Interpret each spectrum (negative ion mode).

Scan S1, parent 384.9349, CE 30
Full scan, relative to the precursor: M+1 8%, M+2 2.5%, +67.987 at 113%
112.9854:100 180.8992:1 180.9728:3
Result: Likely salt cluster ion: C6H6O12Na5-. RT 394 s.

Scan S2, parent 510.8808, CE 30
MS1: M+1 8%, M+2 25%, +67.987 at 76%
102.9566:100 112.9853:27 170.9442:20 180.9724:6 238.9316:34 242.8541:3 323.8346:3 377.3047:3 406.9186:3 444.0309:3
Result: Reads as inorganic or metal-containing ion. RT 394 s.

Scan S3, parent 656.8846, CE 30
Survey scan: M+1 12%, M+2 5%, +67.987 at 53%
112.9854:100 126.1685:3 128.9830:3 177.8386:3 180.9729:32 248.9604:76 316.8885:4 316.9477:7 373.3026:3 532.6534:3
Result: Reads as inorganic or metal-containing ion. RT 395 s.

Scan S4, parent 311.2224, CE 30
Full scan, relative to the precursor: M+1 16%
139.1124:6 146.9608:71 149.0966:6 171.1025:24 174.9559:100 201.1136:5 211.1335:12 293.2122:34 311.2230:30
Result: Best ion formula, uncertain: C18H31O4-. Some main peaks are unassigned, so the spectrum may be mixed. RT 395 s.

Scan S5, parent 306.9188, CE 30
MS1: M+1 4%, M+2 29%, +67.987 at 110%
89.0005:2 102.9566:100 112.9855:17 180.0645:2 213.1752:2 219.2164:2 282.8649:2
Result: Reads as inorganic or metal-containing ion. RT 395 s.

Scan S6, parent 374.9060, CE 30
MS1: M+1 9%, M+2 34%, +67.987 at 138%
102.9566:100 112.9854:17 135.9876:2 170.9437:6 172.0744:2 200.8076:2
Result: Likely salt cluster ion: C5H5O10ClNa5-. RT 396 s.

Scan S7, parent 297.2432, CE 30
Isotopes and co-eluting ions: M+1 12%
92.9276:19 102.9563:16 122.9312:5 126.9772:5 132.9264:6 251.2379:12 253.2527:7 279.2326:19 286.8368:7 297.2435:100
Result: Best ion formula, uncertain: C18H33O3-. RT 396 s.

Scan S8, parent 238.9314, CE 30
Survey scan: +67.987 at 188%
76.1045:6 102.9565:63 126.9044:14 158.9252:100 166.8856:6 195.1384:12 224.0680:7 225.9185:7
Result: Reads as inorganic or metal-containing ion. A better scan would help confirm this. RT 397 s.

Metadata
Source: Helicoverpa armigera
MS platform: Thermo Fusion Tribrid Orbitrap
Preparation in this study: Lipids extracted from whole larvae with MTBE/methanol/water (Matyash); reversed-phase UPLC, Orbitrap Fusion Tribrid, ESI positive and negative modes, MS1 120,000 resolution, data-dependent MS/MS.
This injection: time: early response (0.5-6 h); method: negative mode; material: whole larvae; treatment: artificial diet with rCanPI-7 protease inhibitor; medium: artificial diet
Data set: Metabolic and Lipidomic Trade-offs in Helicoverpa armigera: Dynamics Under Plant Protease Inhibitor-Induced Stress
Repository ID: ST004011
